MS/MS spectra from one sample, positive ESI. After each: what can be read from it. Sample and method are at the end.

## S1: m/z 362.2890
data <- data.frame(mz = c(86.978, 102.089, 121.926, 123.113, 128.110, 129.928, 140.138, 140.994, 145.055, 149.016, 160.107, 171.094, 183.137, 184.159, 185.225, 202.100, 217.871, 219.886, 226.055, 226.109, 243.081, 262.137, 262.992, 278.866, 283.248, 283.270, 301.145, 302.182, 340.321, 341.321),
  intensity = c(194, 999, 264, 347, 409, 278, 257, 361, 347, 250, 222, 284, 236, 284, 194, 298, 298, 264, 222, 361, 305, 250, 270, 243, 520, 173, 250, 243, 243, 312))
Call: Best ion formula, uncertain: C19H40NO5+. A better scan would help confirm this. Much of the strong signal is not assigned to this ion. Retention time: 5.6 min.

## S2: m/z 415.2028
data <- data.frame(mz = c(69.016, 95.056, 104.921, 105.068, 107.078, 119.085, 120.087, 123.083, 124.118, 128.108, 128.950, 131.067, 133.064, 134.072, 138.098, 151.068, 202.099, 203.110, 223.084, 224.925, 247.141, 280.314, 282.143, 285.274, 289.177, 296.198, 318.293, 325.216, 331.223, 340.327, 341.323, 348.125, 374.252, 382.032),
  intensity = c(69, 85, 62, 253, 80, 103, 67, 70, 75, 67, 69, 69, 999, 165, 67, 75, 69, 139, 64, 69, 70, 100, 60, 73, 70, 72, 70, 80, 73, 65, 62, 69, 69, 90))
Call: Best ion formula, uncertain: C26H27N2O3+. A better scan would help confirm this. Retention time: 5.6 min.
Annotated peaks: 105.068 C8H9+; 119.085 C9H11+; 128.108 C7H14NO+; 133.064 C9H9O+; 223.084 C14H11N2O+; 247.141 C14H19N2O2+

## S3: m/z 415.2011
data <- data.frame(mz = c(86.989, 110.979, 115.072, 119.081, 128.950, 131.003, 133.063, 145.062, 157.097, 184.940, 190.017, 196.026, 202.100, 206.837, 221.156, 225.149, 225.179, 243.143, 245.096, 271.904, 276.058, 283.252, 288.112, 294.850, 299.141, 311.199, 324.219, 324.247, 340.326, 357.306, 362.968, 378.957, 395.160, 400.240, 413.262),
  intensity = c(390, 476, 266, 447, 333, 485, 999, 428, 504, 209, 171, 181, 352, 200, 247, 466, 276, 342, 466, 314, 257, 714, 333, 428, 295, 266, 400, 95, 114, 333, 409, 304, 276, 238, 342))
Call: Best ion formula, uncertain: C26H27N2O3+. A better scan would help confirm this. Much of the strong signal is not assigned to this ion. Retention time: 5.7 min.

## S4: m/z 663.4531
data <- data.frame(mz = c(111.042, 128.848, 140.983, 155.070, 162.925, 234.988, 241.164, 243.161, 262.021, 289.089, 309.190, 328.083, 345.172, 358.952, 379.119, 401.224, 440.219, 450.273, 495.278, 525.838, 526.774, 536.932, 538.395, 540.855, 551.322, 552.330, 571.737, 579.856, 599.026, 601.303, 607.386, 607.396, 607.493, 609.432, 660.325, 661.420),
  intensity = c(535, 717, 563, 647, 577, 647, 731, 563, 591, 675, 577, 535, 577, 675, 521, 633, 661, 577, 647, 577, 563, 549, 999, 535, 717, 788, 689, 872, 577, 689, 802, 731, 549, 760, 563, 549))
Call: The ion is C42H64O4P+. A better scan would help confirm this. Retention time: 6.5 min.

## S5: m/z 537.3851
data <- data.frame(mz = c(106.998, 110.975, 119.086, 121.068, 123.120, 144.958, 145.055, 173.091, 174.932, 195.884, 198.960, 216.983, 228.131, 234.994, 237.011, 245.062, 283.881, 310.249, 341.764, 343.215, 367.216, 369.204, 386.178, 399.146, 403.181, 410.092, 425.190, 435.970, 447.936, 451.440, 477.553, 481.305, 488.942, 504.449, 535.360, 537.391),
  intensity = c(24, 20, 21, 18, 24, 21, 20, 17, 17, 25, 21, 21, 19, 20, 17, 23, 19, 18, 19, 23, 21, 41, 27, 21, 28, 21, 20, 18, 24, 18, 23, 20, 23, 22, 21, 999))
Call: Best ion formula, uncertain: C35H54O2P+. Retention time: 6.5 min.

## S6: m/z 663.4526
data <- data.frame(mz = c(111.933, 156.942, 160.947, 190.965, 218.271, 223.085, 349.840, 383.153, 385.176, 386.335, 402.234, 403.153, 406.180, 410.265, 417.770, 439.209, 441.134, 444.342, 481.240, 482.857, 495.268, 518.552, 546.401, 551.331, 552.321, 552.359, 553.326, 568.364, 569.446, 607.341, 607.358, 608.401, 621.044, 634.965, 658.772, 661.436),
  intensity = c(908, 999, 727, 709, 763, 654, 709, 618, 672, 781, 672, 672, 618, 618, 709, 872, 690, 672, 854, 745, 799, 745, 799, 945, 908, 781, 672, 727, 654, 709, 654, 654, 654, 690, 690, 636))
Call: The ion is C42H64O4P+. A better scan would help confirm this. Retention time: 6.5 min.

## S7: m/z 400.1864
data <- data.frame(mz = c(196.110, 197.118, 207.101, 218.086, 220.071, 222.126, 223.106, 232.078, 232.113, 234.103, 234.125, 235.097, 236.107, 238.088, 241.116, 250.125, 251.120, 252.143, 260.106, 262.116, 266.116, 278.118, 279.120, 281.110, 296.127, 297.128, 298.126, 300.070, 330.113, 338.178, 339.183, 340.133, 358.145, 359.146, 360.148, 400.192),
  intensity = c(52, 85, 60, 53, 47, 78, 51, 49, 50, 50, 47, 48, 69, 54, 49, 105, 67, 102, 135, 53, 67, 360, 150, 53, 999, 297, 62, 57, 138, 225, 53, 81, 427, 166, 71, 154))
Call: Likely metal adduct ion. Retention time: 7.2 min.

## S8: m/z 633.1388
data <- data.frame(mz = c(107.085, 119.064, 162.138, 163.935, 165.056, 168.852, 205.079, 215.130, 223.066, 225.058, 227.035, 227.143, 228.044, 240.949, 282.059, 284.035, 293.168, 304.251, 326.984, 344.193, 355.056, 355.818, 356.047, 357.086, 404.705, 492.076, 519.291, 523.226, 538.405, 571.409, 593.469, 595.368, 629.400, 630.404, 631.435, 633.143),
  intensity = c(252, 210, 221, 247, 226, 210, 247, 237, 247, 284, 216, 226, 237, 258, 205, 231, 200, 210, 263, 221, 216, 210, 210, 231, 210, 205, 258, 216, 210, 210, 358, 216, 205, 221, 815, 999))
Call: Best ion formula, uncertain: C27H30NaO16+. This ion alone may not settle the call. Retention time: 7.7 min.

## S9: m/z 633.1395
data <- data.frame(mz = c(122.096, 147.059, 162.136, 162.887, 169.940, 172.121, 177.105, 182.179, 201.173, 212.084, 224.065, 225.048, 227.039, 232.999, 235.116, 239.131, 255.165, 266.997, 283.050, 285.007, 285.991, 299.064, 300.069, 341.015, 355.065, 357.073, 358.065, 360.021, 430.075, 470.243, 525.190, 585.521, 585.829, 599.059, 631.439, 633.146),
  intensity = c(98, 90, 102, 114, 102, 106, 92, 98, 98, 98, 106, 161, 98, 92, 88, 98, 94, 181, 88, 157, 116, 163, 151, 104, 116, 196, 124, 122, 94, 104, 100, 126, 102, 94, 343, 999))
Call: Best ion formula, uncertain: C27H30NaO16+. Retention time: 7.7 min.

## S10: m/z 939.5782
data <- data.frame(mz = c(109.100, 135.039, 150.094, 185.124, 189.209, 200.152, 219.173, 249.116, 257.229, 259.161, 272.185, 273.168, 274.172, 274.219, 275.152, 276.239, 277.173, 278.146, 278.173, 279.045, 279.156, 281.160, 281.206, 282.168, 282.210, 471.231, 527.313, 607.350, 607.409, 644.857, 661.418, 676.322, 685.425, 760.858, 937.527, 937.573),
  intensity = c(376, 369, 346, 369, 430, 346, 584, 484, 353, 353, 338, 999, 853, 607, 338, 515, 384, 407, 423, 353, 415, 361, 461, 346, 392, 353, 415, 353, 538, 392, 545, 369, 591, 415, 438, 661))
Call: Best ion formula, uncertain: C56H86NaO6P2+. This ion alone may not settle the call. Retention time: 8.3 min.
Annotated peaks: 281.206 C15H30NaO3+

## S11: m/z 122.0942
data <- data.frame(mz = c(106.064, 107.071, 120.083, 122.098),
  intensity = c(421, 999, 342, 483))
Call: Tentatively N,N-Dimethylaniline, CN(C)c1ccccc1 (C8H11N, [M+H]+). Likely class: Pyridines and derivatives. Retention time: 8.3 min.
Annotated peaks: 106.064 C7H8N+; 122.098 precursor
Candidates for C8H11N [M+H]+, with the chance of each: N,N-Dimethylaniline, CN(C)c1ccccc1 (59%); 2,4,6-Trimethylpyridine, Cc1cc(C)nc(C)c1 (5%); none of these (36%)

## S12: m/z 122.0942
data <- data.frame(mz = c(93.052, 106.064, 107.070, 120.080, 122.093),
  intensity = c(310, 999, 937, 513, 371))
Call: Tentatively N,N-Dimethylaniline, CN(C)c1ccccc1 (C8H11N, [M+H]+). Retention time: 8.4 min.

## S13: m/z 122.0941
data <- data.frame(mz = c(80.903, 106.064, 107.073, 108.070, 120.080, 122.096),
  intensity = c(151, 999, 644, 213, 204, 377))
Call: Tentatively N,N-Dimethylaniline, CN(C)c1ccccc1 (C8H11N, [M+H]+). Retention time: 8.4 min.
Annotated peaks: 106.064 C7H8N+; 122.096 precursor
Candidates for C8H11N [M+H]+, with the chance of each: N,N-Dimethylaniline, CN(C)c1ccccc1 (58%); 2,4,6-Trimethylpyridine, Cc1cc(C)nc(C)c1 (5%); none of these (37%)

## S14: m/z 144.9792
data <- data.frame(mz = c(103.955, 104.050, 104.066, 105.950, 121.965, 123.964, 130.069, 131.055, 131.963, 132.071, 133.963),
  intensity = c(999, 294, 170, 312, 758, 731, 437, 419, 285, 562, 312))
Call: Likely inorganic or metal-containing ion. A better scan would help confirm this. Retention time: 8.5 min.

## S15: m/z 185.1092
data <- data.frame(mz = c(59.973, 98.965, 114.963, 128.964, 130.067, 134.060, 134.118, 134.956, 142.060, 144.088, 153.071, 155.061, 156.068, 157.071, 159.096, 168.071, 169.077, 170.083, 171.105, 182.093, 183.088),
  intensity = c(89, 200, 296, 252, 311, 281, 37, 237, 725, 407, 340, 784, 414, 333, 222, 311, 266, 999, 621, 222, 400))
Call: Best ion formula, uncertain: C12H13N2+. A better scan would help confirm this. Much of the strong signal is not assigned to this ion. Retention time: 8.5 min.

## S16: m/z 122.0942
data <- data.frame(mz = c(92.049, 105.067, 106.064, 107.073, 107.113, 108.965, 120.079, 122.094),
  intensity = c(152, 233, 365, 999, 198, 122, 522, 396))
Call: Tentatively N,N-Dimethylaniline, CN(C)c1ccccc1 (C8H11N, [M+H]+). Likely class: Pyridines and derivatives. Retention time: 8.7 min.
Annotated peaks: 92.049 C6H6N+; 106.064 C7H8N+; 122.094 precursor
Candidates for C8H11N [M+H]+, with the chance of each: N,N-Dimethylaniline, CN(C)c1ccccc1 (56%); 2,4,6-Trimethylpyridine, Cc1cc(C)nc(C)c1 (5%); none of these (39%)

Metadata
Acquired on: maXis
Run type: standard
Extract: methanol
Dose: 10 µM
Study: NIH Pharmacologically Active Library
